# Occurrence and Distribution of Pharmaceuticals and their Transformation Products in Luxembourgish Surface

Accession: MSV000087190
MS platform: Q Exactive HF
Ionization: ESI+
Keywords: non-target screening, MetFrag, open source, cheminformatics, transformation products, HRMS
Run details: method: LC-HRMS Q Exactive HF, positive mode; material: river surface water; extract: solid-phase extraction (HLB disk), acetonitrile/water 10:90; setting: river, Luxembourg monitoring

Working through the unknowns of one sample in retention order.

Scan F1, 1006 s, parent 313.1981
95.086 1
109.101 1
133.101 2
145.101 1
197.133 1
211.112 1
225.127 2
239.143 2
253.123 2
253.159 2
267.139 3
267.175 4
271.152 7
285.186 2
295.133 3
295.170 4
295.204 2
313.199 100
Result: Ion formula probably C15H30NaO5+. Another ion of the same compound would help confirm this.

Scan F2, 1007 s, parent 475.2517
331.209 16 C15H32NaO6+
403.231 100 C18H36NaO8+ loss of C3H4O2
475.252 66 C21H40NaO10+ (precursor)
Result: Likely formula C21H40O10 ([M+Na]+, ion C21H40NaO10+). Likely class: Carboxylic acids and derivatives.

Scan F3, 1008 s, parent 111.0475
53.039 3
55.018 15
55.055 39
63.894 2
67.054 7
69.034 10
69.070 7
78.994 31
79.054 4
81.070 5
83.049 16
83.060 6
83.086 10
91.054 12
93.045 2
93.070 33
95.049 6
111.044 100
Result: No confident match or formula.
